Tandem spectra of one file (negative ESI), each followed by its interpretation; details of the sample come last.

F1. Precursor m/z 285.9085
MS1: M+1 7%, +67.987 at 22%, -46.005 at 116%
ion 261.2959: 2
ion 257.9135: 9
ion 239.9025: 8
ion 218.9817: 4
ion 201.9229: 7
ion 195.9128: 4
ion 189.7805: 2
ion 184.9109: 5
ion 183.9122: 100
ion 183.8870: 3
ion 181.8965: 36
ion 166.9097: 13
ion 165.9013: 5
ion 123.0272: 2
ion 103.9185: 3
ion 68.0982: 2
Reads as inorganic or metal-containing ion. Confidence 0.80. Eluted at 17.5 min. Collision energy 30.

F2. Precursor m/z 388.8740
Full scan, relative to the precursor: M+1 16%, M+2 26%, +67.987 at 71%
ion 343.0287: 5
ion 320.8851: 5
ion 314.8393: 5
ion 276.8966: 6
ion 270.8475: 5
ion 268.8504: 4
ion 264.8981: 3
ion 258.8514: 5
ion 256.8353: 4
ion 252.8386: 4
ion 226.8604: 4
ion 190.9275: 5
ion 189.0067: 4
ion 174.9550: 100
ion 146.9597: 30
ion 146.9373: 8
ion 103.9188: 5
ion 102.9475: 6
Reads as inorganic or metal-containing ion. Confidence 0.80. Eluted at 17.6 min. Collision energy 30.

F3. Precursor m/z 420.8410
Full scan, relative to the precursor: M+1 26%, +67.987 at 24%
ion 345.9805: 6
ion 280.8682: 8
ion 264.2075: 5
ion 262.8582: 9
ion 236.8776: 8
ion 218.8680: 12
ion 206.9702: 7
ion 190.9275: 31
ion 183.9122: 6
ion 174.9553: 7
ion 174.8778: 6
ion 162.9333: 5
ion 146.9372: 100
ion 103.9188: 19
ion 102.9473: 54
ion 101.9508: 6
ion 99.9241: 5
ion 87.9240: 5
Reads as inorganic or metal-containing ion. Confidence 0.80. Eluted at 17.9 min. Collision energy 30.

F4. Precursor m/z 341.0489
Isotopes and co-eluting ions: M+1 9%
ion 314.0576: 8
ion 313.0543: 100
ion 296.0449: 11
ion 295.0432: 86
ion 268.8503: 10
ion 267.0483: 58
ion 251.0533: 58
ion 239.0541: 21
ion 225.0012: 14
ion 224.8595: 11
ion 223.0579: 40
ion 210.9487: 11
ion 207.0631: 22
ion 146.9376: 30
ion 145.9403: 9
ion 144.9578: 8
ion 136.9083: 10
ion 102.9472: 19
Neutral losses: CO to 313.0543, CH2O2 to 295.0432, C2H2O3 to 267.0483. Tentative formulas, best first: C10H17N2O7S2- (score 0.26, explains 60%). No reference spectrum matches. Eluted at 18.1 min. Collision energy 30.

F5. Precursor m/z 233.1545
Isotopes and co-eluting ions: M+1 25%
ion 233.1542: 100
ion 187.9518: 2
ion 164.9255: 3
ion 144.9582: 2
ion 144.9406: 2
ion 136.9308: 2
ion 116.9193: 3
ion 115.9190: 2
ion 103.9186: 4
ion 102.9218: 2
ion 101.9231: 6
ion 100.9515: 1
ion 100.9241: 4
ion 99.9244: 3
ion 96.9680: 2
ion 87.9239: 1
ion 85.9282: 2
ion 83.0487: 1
Reads as inorganic or metal-containing ion. Confidence 0.80. Eluted at 18.2 min. Collision energy 30.

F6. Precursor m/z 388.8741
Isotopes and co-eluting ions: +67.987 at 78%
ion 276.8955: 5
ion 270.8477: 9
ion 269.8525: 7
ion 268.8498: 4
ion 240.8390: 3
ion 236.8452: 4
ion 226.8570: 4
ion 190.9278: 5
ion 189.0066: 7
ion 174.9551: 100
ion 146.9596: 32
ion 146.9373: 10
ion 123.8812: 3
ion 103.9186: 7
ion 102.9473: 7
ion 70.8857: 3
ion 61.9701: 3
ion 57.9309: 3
Reads as inorganic or metal-containing ion. Confidence 0.80. Eluted at 18.4 min. Collision energy 30.

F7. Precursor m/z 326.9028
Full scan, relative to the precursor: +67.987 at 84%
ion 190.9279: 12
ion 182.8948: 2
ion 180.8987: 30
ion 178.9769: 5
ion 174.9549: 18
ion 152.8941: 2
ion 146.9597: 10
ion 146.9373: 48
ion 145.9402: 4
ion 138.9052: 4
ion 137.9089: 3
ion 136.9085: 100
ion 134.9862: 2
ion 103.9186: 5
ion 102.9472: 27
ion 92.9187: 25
Reads as inorganic or metal-containing ion. Confidence 0.80. Eluted at 18.5 min. Collision energy 30.

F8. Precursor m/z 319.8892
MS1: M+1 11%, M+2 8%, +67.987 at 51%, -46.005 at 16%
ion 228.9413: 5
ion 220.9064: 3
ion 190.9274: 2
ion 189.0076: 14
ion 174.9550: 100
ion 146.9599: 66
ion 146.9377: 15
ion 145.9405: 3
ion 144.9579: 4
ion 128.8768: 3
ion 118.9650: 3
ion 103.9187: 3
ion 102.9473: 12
Reads as inorganic or metal-containing ion. Confidence 0.80. Eluted at 18.6 min. Collision energy 30.

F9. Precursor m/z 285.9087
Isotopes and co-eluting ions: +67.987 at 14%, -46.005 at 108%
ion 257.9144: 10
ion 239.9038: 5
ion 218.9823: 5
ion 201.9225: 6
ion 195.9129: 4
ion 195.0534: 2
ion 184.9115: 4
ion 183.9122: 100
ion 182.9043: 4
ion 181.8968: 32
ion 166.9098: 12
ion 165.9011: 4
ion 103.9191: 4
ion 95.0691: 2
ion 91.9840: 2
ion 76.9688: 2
Reads as inorganic or metal-containing ion. Confidence 0.80. Eluted at 18.6 min. Collision energy 30.

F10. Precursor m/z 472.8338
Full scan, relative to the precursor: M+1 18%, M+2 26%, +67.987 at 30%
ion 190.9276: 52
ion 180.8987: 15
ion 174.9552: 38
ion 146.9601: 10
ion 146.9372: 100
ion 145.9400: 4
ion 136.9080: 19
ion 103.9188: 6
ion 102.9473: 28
Reads as inorganic or metal-containing ion. Confidence 0.80. Eluted at 18.6 min. Collision energy 30.

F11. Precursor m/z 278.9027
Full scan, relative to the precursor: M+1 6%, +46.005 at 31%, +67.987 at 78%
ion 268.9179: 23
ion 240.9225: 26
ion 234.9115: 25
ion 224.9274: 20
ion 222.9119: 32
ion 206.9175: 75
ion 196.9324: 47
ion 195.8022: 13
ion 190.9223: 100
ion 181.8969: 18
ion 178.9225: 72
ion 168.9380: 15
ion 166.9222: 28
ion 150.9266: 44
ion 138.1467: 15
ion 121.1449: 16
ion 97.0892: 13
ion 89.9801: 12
Reads as inorganic or metal-containing ion. Confidence 0.80. Eluted at 18.6 min. Collision energy 30.

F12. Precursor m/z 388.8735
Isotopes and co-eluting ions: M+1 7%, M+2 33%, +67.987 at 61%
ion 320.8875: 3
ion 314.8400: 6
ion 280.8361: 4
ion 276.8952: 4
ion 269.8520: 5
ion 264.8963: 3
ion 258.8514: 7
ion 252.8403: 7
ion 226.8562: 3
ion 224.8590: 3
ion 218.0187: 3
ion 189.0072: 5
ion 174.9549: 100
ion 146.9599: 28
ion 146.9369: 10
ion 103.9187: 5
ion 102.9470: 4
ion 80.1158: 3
Reads as inorganic or metal-containing ion. Confidence 0.80. Eluted at 18.8 min. Collision energy 30.

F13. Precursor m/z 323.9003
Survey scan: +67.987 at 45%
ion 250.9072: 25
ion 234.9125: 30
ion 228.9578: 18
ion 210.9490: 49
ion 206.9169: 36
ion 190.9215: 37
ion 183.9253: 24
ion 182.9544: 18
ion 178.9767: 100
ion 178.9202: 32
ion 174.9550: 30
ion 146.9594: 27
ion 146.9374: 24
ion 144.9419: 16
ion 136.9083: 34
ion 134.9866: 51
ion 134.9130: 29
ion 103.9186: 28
Reads as inorganic or metal-containing ion. Confidence 0.80. Eluted at 18.9 min. Collision energy 30.

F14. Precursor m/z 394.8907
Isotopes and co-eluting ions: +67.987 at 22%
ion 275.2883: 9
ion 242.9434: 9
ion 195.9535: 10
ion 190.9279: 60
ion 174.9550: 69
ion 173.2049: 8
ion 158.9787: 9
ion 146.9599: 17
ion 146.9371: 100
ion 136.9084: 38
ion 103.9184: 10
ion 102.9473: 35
Reads as inorganic or metal-containing ion. Confidence 0.80. Eluted at 18.9 min. Collision energy 30.

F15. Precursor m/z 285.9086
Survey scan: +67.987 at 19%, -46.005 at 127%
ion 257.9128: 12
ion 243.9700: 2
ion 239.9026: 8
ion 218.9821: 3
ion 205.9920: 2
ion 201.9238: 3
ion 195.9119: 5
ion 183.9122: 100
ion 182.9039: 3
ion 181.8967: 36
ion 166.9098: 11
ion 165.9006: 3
Reads as inorganic or metal-containing ion. Confidence 0.80. Eluted at 19.0 min. Collision energy 30.

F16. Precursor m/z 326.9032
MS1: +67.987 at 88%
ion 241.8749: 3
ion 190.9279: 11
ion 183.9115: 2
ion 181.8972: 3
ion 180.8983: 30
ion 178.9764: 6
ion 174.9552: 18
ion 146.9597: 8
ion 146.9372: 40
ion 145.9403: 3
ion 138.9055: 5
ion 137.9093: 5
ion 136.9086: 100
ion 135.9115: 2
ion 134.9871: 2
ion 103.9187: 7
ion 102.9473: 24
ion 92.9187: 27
Reads as inorganic or metal-containing ion. Confidence 0.80. Eluted at 19.1 min. Collision energy 30.

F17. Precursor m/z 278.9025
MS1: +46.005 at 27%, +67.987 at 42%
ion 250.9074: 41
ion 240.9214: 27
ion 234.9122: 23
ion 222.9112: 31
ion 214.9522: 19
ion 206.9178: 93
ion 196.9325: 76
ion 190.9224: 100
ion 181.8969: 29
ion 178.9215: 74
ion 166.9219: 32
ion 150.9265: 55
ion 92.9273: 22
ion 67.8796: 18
Reads as inorganic or metal-containing ion. Confidence 0.80. Eluted at 19.1 min. Collision energy 30.

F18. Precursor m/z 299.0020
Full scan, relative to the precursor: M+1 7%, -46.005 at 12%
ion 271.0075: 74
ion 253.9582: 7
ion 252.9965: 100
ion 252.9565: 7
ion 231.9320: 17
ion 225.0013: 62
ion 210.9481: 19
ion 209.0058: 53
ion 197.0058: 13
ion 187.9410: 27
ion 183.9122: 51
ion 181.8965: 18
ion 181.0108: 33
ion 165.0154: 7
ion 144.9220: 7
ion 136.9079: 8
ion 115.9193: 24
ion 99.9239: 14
Neutral losses: CO to 271.0075, CH2O2 to 252.9965, C2H2O3 to 225.0013. Formula: undetermined. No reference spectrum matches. Eluted at 19.5 min. Collision energy 30.

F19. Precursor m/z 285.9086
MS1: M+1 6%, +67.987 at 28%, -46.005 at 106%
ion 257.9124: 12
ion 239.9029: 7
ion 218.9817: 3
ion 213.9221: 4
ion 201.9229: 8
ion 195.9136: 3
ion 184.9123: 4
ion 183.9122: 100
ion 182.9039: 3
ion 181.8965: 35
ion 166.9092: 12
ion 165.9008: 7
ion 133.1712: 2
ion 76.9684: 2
Reads as inorganic or metal-containing ion. Confidence 0.80. Eluted at 19.7 min. Collision energy 30.

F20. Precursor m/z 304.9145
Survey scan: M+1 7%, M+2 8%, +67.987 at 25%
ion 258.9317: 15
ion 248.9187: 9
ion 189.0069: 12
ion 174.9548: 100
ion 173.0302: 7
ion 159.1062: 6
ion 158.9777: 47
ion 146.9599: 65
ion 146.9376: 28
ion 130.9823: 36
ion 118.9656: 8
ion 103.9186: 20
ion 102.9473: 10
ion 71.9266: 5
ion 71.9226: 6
Reads as inorganic or metal-containing ion. Confidence 0.80. Eluted at 19.9 min. Collision energy 30.

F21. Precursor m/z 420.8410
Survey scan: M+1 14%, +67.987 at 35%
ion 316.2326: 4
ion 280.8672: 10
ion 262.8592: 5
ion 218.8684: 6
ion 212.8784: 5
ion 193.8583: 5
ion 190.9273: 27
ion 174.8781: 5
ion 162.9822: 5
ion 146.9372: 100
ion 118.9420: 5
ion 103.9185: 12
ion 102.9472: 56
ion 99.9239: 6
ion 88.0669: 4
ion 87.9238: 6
Reads as inorganic or metal-containing ion. Confidence 0.80. Eluted at 20.0 min. Collision energy 30.

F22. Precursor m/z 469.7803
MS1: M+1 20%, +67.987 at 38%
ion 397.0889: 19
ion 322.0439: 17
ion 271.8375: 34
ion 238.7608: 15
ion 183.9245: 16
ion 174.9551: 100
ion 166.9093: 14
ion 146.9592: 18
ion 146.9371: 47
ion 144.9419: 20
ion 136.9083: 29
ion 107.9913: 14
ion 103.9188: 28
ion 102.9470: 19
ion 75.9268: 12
Reads as inorganic or metal-containing ion. Confidence 0.65. Eluted at 20.0 min. Collision energy 30.

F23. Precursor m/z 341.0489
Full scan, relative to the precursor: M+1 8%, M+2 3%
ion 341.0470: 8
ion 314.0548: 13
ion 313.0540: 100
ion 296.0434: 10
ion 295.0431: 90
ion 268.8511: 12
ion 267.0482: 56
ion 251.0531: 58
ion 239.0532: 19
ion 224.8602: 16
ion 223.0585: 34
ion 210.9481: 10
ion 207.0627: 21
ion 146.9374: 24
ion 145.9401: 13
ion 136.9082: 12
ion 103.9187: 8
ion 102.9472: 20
Neutral losses: CO to 313.0540, CH2O2 to 295.0431, C2H2O3 to 267.0482. Tentative formulas, best first: C10H17N2O7S2- (score 0.20, explains 53%). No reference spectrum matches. Eluted at 20.0 min. Collision energy 30.

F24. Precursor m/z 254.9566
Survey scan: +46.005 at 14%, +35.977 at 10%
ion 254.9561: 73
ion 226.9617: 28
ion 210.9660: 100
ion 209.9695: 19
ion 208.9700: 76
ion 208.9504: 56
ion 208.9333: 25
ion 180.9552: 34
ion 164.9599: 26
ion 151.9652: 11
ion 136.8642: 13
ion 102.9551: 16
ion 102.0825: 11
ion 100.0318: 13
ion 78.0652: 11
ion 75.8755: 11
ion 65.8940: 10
Reads as inorganic or metal-containing ion. Confidence 0.80. Eluted at 20.1 min. Collision energy 30.

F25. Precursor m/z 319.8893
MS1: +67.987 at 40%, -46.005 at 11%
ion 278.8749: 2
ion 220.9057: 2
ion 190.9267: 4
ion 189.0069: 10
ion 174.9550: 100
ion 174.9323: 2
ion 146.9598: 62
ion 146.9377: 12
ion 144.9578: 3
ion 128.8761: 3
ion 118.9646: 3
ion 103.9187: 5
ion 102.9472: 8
Reads as inorganic or metal-containing ion. Confidence 0.80. Eluted at 20.2 min. Collision energy 30.

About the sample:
Study organism: Reticulitermes speratus
Instrument: Q Exactive
Run details: tissue: Secondary queen midgut content; isolate: SQMC_MT552; sex: female
